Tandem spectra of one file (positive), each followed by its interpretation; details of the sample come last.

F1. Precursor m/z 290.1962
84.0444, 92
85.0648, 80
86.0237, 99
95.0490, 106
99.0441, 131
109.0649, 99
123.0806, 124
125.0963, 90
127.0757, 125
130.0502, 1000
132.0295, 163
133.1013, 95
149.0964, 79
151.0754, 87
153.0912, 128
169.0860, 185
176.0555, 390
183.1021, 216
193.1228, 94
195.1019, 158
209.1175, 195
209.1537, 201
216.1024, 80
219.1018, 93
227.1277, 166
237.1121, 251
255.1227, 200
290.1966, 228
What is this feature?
Ion formula probably C14H28NO5+. A better scan would help confirm this. It comes off at 141 s.
Assigned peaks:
- m/z 84.0444 C4H6NO+
- m/z 85.0648 C5H9O+
- m/z 86.0237 C3H4NO2+
- m/z 95.0490 C6H7O+ loss of C8H21NO4
- m/z 99.0441 C5H7O2+ loss of C9H21NO3
- m/z 109.0649 C7H9O+ loss of C7H19NO4
- m/z 123.0806 C8H11O+ loss of C6H17NO4
- m/z 125.0963 C8H13O+ loss of C6H15NO4
- m/z 127.0757 C7H11O2+ loss of C7H17NO3
- m/z 130.0502 C5H8NO3+ loss of C9H20O2
- m/z 132.0295 C4H6NO4+ loss of C10H22O
- m/z 133.1013 C10H13+ loss of C4H15NO5
- m/z 149.0964 C10H13O+ loss of C4H15NO4
- m/z 151.0754 C9H11O2+ loss of C5H17NO3
- m/z 153.0912 C9H13O2+ loss of C5H15NO3
- m/z 176.0555 C6H10NO5+ loss of C8H18
- m/z 193.1228 C12H17O2+ loss of C2H11NO3
- m/z 195.1019 C11H15O3+ loss of C3H13NO2
- m/z 209.1175 C12H17O3+ loss of C2H11NO2
- m/z 209.1537 C13H21O2+ loss of CH7NO3
- m/z 227.1277 C12H19O4+ loss of C2H9NO
- m/z 290.1966 C14H28NO5+ (precursor)

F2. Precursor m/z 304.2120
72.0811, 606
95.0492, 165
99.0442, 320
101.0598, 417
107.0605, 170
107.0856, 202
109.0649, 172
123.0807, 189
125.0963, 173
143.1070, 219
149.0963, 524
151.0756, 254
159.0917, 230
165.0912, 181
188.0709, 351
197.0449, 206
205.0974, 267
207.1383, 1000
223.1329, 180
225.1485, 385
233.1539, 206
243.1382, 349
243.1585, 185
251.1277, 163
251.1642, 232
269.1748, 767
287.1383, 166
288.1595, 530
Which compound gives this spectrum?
Ion formula probably C15H30NO5+. It comes off at 141 s.
Assigned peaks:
- m/z 95.0492 C6H7O+
- m/z 99.0442 C5H7O2+
- m/z 101.0598 C5H9O2+
- m/z 107.0856 C8H11+ loss of C7H19NO5
- m/z 109.0649 C7H9O+ loss of C8H21NO4
- m/z 123.0807 C8H11O+ loss of C7H19NO4
- m/z 125.0963 C8H13O+ loss of C7H17NO4
- m/z 143.1070 C8H15O2+ loss of C7H15NO3
- m/z 149.0963 C10H13O+ loss of C5H17NO4
- m/z 151.0756 C9H11O2+ loss of C6H19NO3
- m/z 165.0912 C10H13O2+ loss of C5H17NO3
- m/z 207.1383 C13H19O2+ loss of C2H11NO3
- m/z 223.1329 C13H19O3+ loss of C2H11NO2
- m/z 225.1485 C13H21O3+ loss of C2H9NO2
- m/z 233.1539 C15H21O2+ loss of H9NO3
- m/z 243.1585 C13H23O4+ loss of C2H7NO
- m/z 251.1642 C15H23O3+ loss of 2 H2O + NH3
- m/z 269.1748 C15H25O4+ loss of H2O + NH3

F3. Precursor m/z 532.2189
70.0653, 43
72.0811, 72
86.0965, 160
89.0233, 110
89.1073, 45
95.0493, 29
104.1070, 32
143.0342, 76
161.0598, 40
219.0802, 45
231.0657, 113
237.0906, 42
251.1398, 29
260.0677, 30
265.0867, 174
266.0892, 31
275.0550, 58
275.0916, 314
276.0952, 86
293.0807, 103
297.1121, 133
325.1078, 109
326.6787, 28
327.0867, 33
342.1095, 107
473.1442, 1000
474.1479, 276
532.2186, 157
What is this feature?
Ion formula probably C27H34NO10+. A better scan would help confirm this. It comes off at 150 s.
Assigned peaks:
- m/z 70.0653 C4H8N+
- m/z 72.0811 C4H10N+
- m/z 86.0965 C5H12N+
- m/z 89.0233 C3H5O3+
- m/z 143.0342 C6H7O4+
- m/z 219.0802 C16H11O+
- m/z 231.0657 C13H11O4+
- m/z 237.0906 C16H13O2+
- m/z 265.0867 C17H13O3+
- m/z 275.0550 C14H11O6+
- m/z 275.0916 C15H15O5+
- m/z 293.0807 C18H13O4+
- m/z 297.1121 C18H17O4+
- m/z 325.1078 C19H17O5+
- m/z 342.1095 C19H18O6+•
- m/z 473.1442 C24H25O10+ loss of C3H9N
- m/z 532.2186 C27H34NO10+ (precursor)

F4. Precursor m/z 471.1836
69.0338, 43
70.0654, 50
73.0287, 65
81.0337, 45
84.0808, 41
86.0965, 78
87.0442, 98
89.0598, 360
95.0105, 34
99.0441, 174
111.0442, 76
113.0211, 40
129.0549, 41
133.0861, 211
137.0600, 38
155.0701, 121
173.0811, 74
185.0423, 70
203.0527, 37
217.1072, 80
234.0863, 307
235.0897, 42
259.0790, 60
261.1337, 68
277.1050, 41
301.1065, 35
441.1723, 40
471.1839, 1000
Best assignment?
Precursor loses CH2O to 441.1723. Fragments with one fitting formula: 173.0811 C8H13O4+, 155.0701 C8H11O3+, 137.0600 C8H9O2+, 133.0861 C6H13O3+, 129.0549 C6H9O3+, 111.0442 C6H7O2+, 99.0441 C5H7O2+, 89.0598 C4H9O2+, 87.0442 C4H7O2+, 86.0965 C5H12N+, 84.0808 C5H10N+, 81.0337 C5H5O+, 73.0287 C3H5O2+, 70.0654 C4H8N+, 69.0338 C4H5O+. Possible markers: 133.0861 (polyethylene glycol unit), 89.0598 (polyethylene glycol unit), 86.0965 (leucine or isoleucine immonium). It comes off at 146 s.

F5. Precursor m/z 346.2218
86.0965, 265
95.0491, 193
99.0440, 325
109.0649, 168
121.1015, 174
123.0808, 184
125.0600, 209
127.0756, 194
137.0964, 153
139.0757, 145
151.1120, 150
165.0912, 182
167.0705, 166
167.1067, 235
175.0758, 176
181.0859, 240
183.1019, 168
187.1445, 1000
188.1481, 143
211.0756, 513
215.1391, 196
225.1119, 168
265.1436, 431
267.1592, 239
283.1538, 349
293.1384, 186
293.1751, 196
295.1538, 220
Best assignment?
Ion formula probably C17H32NO6+. A better scan would help confirm this. It comes off at 148 s.
Assigned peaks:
- m/z 95.0491 C6H7O+
- m/z 99.0440 C5H7O2+
- m/z 109.0649 C7H9O+
- m/z 121.1015 C9H13+
- m/z 123.0808 C8H11O+
- m/z 125.0600 C7H9O2+
- m/z 127.0756 C7H11O2+
- m/z 137.0964 C9H13O+
- m/z 139.0757 C8H11O2+
- m/z 151.1120 C10H15O+ loss of C7H17NO5
- m/z 165.0912 C10H13O2+ loss of C7H19NO4
- m/z 167.0705 C9H11O3+ loss of C8H21NO3
- m/z 167.1067 C10H15O2+ loss of C7H17NO4
- m/z 175.0758 C11H11O2+ loss of C6H21NO4
- m/z 181.0859 C10H13O3+ loss of C7H19NO3
- m/z 183.1019 C10H15O3+ loss of C7H17NO3
- m/z 265.1436 C15H21O4+ loss of C2H11NO2
- m/z 267.1592 C15H23O4+ loss of C2H9NO2
- m/z 283.1538 C15H23O5+ loss of C2H9NO
- m/z 293.1751 C17H25O4+ loss of 2 H2O + NH3

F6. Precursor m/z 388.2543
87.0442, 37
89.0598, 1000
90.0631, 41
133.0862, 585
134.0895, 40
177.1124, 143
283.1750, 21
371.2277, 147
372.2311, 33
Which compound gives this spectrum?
Likely Octaethylene glycol, OCCOCCOCCOCCOCCOCCOCCOCCO (C16H34O9, [M+NH4]+). It comes off at 144 s.
Assigned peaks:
- m/z 89.0598 C4H9O2+
- m/z 133.0862 C6H13O3+
- m/z 177.1124 C8H17O4+
- m/z 371.2277 C16H35O9+ loss of NH3
Structure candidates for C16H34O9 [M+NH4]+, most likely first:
- 90% Octaethylene glycol, OCCOCCOCCOCCOCCOCCOCCOCCO
- 10% none of these

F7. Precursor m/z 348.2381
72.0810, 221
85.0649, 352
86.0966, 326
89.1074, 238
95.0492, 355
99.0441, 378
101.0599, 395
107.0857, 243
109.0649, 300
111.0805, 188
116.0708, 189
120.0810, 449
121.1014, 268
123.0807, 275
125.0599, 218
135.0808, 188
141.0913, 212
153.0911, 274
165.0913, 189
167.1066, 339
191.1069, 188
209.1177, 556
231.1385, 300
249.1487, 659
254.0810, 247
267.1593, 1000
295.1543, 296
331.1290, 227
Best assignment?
Ion formula probably C17H34NO6+. It comes off at 143 s.
Assigned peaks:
- m/z 85.0649 C5H9O+
- m/z 95.0492 C6H7O+
- m/z 99.0441 C5H7O2+
- m/z 101.0599 C5H9O2+
- m/z 107.0857 C8H11+
- m/z 109.0649 C7H9O+
- m/z 111.0805 C7H11O+
- m/z 121.1014 C9H13+
- m/z 123.0807 C8H11O+
- m/z 125.0599 C7H9O2+
- m/z 135.0808 C9H11O+
- m/z 141.0913 C8H13O2+
- m/z 153.0911 C9H13O2+ loss of C8H21NO4
- m/z 165.0913 C10H13O2+ loss of C7H21NO4
- m/z 167.1066 C10H15O2+ loss of C7H19NO4
- m/z 191.1069 C12H15O2+ loss of C5H19NO4
- m/z 231.1385 C15H19O2+ loss of C2H15NO4
- m/z 249.1487 C15H21O3+ loss of C2H13NO3
- m/z 267.1593 C15H23O4+ loss of C2H11NO2

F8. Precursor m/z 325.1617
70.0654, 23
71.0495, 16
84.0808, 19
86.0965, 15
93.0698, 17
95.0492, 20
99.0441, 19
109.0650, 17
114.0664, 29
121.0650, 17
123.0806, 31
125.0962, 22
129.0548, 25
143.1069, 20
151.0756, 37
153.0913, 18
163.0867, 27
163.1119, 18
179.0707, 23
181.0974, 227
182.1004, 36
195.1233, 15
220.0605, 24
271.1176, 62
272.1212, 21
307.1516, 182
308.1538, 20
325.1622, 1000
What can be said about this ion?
Ranked ion formulas (unconfirmed): C13H21N6O4+ (81% of fragment height). If right, neutral C13H20N6O4, [M+H]+. Under C13H21N6O4+: fragments: 307.1516 C13H19N6O3+, 181.0974 C9H13N2O2+, 163.0867 C9H11N2O+, 153.0913 C9H13O2+, 151.0756 C9H11O2+, 143.1069 C8H15O2+, 129.0548 C6H9O3+, 125.0962 C8H13O+, 123.0806 C8H11O+, 121.0650 C8H9O+, 114.0664 C4H8N3O+, 109.0650 C7H9O+, 99.0441 C5H7O2+, 95.0492 C6H7O+, 93.0698 C7H9+, 86.0965 C5H12N+, 84.0808 C5H10N+, 71.0495 C4H7O+, 70.0654 C4H8N+. Precursor loses H2O to 307.1516. It comes off at 141 s.

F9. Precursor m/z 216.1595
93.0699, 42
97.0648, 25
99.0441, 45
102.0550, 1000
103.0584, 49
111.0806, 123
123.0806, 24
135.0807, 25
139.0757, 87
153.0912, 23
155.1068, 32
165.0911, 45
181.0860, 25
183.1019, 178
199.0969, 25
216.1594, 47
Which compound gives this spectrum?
C11H22NO3+; most likely C11H21NO3 as [M+H]+. No structure assigned. It comes off at 140 s.
Assigned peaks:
- m/z 93.0699 C7H9+ loss of C4H13NO3
- m/z 99.0441 C5H7O2+ loss of C6H15NO
- m/z 102.0550 C4H8NO2+ loss of C7H14O
- m/z 111.0806 C7H11O+ loss of C4H11NO2
- m/z 139.0757 C8H11O2+ loss of C3H11NO
- m/z 216.1594 C11H22NO3+ (precursor)

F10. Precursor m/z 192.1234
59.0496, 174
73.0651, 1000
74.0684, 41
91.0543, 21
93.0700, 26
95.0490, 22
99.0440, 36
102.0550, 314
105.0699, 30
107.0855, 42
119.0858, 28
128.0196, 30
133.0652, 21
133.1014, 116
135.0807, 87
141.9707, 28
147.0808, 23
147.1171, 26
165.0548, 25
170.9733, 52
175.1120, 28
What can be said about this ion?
C8H18NO4+; most likely C8H17NO4 as [M+H]+. No structure assigned. Likely class: Carboxylic acids and derivatives. It comes off at 140 s.
Assigned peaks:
- m/z 59.0496 C3H7O+ loss of C5H11NO3
- m/z 73.0651 C4H9O+ loss of C4H9NO3
- m/z 102.0550 C4H8NO2+ loss of C4H10O2
Structure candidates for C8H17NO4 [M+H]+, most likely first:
- 14% 1-(1-methoxypropan-2-yloxy)propan-2-yl carbamate, COCC(C)OCC(C)OC(N)=O
- 3% 2-(2-methoxypropoxy)propyl carbamate, COC(C)COC(C)COC(N)=O
- 83% none of these

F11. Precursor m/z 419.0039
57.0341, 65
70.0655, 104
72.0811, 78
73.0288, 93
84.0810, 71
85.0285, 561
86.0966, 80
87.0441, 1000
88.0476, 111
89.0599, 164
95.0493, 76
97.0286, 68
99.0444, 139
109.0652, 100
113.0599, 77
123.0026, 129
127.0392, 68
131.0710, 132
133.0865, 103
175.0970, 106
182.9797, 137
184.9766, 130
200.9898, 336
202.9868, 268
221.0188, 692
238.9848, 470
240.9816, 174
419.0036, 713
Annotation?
Fragments with one fitting formula: 133.0865 C6H13O3+, 131.0710 C6H11O3+, 127.0392 C6H7O3+, 113.0599 C6H9O2+, 109.0652 C7H9O+, 99.0444 C5H7O2+, 97.0286 C5H5O2+, 95.0493 C6H7O+, 89.0599 C4H9O2+, 87.0441 C4H7O2+, 86.0966 C5H12N+, 85.0285 C4H5O2+, 84.0810 C5H10N+, 73.0288 C3H5O2+, 72.0811 C4H10N+, 70.0655 C4H8N+, 57.0341 C3H5O+. Possible markers: 89.0599 (polyethylene glycol unit). It comes off at 146 s.

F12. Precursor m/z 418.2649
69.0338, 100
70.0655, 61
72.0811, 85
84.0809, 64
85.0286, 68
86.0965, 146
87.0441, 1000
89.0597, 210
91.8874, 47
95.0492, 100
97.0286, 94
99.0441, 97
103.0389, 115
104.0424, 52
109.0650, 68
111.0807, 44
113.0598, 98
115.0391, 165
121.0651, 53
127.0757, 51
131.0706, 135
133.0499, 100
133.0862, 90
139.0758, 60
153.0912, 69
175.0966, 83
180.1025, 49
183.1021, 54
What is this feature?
C17H40NO10+; most likely C17H36O10 as [M+NH4]+. No structure assigned. A better scan would help confirm this. It comes off at 149 s.
Assigned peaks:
- m/z 69.0338 C4H5O+
- m/z 85.0286 C4H5O2+
- m/z 87.0441 C4H7O2+
- m/z 89.0597 C4H9O2+
- m/z 95.0492 C6H7O+
- m/z 97.0286 C5H5O2+
- m/z 99.0441 C5H7O2+
- m/z 103.0389 C4H7O3+
- m/z 109.0650 C7H9O+
- m/z 111.0807 C7H11O+
- m/z 113.0598 C6H9O2+
- m/z 115.0391 C5H7O3+
- m/z 121.0651 C8H9O+
- m/z 127.0757 C7H11O2+
- m/z 131.0706 C6H11O3+
- m/z 133.0499 C5H9O4+
- m/z 133.0862 C6H13O3+
- m/z 139.0758 C8H11O2+
- m/z 153.0912 C9H13O2+
- m/z 175.0966 C8H15O4+
- m/z 180.1025 C10H14NO2+
- m/z 183.1021 C10H15O3+
Structure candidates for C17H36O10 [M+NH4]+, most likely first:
- 12% COC(O)COCCOCCOCCOCCOCCOCCOCCO
- 88% none of these

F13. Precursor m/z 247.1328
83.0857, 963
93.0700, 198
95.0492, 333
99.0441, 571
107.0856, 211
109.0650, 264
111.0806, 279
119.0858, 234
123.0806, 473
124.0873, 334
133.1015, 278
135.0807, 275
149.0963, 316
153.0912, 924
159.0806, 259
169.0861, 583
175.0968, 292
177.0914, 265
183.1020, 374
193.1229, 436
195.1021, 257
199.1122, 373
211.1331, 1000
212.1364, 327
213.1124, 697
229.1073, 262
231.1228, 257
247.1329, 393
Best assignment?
Composition C15H19O3+; not identified further. It comes off at 150 s.
Assigned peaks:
- m/z 83.0857 C6H11+ loss of C9H8O3
- m/z 93.0700 C7H9+ loss of C8H10O3
- m/z 95.0492 C6H7O+ loss of C9H12O2
- m/z 99.0441 C5H7O2+ loss of C10H12O
- m/z 107.0856 C8H11+ loss of C7H8O3
- m/z 109.0650 C7H9O+ loss of C8H10O2
- m/z 111.0806 C7H11O+ loss of C8H8O2
- m/z 119.0858 C9H11+ loss of C6H8O3
- m/z 123.0806 C8H11O+ loss of C7H8O2
- m/z 133.1015 C10H13+ loss of C5H6O3
- m/z 135.0807 C9H11O+ loss of C6H8O2
- m/z 149.0963 C10H13O+ loss of C5H6O2
- m/z 153.0912 C9H13O2+ loss of C6H6O
- m/z 159.0806 C11H11O+ loss of C4H8O2
- m/z 169.0861 C9H13O3+ loss of C6H6
- m/z 177.0914 C11H13O2+ loss of C4H6O
- m/z 183.1020 C10H15O3+ loss of C5H4
- m/z 193.1229 C12H17O2+ loss of C3H2O
- m/z 195.1021 C11H15O3+ loss of C4H4
- m/z 199.1122 C14H15O+ loss of CH4O2
- m/z 247.1329 C15H19O3+ (precursor)

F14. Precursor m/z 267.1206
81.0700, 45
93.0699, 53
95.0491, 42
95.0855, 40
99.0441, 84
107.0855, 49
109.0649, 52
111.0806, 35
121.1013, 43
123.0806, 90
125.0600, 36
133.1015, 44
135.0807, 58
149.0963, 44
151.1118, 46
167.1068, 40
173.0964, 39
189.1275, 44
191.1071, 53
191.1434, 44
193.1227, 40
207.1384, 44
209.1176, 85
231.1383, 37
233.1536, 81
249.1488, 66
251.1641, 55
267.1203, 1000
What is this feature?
C12H20NaO5+; most likely C12H20O5 as [M+Na]+. No structure assigned. It comes off at 139 s.
Assigned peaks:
- m/z 81.0700 C6H9+ loss of C6H11NaO5
- m/z 93.0699 C7H9+ loss of C5H11NaO5
- m/z 95.0491 C6H7O+ loss of C6H13NaO4
- m/z 95.0855 C7H11+ loss of C5H9NaO5
- m/z 99.0441 C5H7O2+ loss of C7H13NaO3
- m/z 107.0855 C8H11+ loss of C4H9NaO5
- m/z 109.0649 C7H9O+ loss of C5H11NaO4
- m/z 111.0806 C7H11O+ loss of C5H9NaO4
- m/z 121.1013 C9H13+ loss of C3H7NaO5
- m/z 123.0806 C8H11O+ loss of C4H9NaO4
- m/z 125.0600 C7H9O2+ loss of C5H11NaO3
- m/z 133.1015 C10H13+ loss of C2H7NaO5
- m/z 135.0807 C9H11O+ loss of C3H9NaO4
- m/z 149.0963 C10H13O+ loss of C2H7NaO4
- m/z 151.1118 C10H15O+ loss of C2H5NaO4
- m/z 167.1068 C10H15O2+ loss of C2H5NaO3
- m/z 173.0964 C12H13O+ loss of H7NaO4
- m/z 191.1071 C12H15O2+ loss of H5NaO3
- m/z 193.1227 C12H17O2+ loss of H3NaO3
- m/z 209.1176 C12H17O3+ loss of H3NaO2
- m/z 267.1203 C12H20NaO5+ (precursor)

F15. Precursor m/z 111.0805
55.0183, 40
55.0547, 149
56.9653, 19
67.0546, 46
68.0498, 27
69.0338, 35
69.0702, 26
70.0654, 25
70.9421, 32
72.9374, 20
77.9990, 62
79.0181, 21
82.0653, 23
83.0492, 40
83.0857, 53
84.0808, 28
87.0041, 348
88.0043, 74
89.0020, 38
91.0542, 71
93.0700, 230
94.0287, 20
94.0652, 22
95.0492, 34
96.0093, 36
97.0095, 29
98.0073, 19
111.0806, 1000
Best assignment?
Ion formula probably C7H11O+. It comes off at 147 s.

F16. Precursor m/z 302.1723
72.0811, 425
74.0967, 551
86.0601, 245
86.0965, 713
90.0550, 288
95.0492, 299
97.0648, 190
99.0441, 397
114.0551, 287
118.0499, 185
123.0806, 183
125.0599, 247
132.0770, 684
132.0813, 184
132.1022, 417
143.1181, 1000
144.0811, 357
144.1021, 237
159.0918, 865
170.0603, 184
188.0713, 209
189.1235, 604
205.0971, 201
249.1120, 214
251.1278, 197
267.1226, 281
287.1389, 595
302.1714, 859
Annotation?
Ion formula probably C13H24N3O5+. A better scan would help confirm this. It comes off at 139 s.
Assigned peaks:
- m/z 72.0811 C4H10N+
- m/z 74.0967 C4H12N+
- m/z 86.0601 C4H8NO+
- m/z 86.0965 C5H12N+
- m/z 90.0550 C3H8NO2+
- m/z 95.0492 C6H7O+
- m/z 97.0648 C6H9O+
- m/z 99.0441 C5H7O2+
- m/z 114.0551 C5H8NO2+ loss of C8H16N2O3
- m/z 118.0499 C4H8NO3+ loss of C9H16N2O2
- m/z 123.0806 C8H11O+ loss of C5H13N3O4
- m/z 125.0599 C7H9O2+ loss of C6H15N3O3
- m/z 132.0770 C4H10N3O2+ loss of C9H14O3
- m/z 132.0813 C9H10N+ loss of C4H14N2O5
- m/z 132.1022 C6H14NO2+ loss of C7H10N2O3
- m/z 143.1181 C7H15N2O+ loss of C6H9NO4
- m/z 144.0811 C10H10N+ loss of C3H14N2O5
- m/z 144.1021 C7H14NO2+ loss of C6H10N2O3
- m/z 159.0918 C10H11N2+ loss of C3H13NO5
- m/z 170.0603 C11H8NO+ loss of C2H16N2O4
- m/z 188.0713 C11H10NO2+ loss of C2H14N2O3
- m/z 189.1235 C8H17N2O3+ loss of C5H7NO2
- m/z 205.0971 C11H13N2O2+ loss of C2H11NO3
- m/z 251.1278 C12H17N3O3+•
- m/z 302.1714 C13H24N3O5+ (precursor)

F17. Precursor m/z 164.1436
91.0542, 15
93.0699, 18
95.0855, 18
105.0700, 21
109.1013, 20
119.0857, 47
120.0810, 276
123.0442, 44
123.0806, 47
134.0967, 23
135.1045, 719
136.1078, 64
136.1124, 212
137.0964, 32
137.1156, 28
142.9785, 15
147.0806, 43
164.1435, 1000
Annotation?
Tentatively N,N-diethyl-3-methylaniline, CCN(CC)c1cccc(C)c1 (C11H17N, [M+H]+). It comes off at 140 s.
Assigned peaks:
- m/z 119.0857 C9H11+ loss of C2H7N
- m/z 120.0810 C8H10N+ loss of C3H8
- m/z 135.1045 C9H13N+•
- m/z 136.1124 C9H14N+ loss of C2H4
- m/z 164.1435 C11H18N+ (precursor)
Structure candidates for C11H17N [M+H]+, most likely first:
- 53% N,N-diethyl-3-methylaniline, CCN(CC)c1cccc(C)c1
- 4% N,N-diethyl-4-methylaniline, CCN(CC)c1ccc(C)cc1
- 43% none of these

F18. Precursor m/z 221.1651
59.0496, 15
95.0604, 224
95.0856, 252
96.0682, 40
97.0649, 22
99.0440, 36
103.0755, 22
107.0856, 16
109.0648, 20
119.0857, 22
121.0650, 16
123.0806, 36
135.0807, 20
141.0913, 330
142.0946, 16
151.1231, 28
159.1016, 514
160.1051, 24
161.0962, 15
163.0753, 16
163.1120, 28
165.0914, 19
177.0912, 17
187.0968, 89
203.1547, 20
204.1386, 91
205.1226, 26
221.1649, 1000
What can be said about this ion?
C13H21N2O+; most likely C13H20N2O as [M+H]+. No structure assigned. It comes off at 144 s.

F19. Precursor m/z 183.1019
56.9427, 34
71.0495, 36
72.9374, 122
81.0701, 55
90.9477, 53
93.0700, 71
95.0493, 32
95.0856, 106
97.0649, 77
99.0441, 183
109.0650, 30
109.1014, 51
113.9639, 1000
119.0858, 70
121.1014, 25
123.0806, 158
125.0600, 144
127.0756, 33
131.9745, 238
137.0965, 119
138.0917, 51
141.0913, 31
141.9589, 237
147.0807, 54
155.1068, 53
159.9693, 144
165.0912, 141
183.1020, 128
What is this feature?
C10H15O3+; most likely C10H14O3 as [M+H]+. No structure assigned. Some main peaks are unassigned, so the spectrum may be mixed. It comes off at 141 s.

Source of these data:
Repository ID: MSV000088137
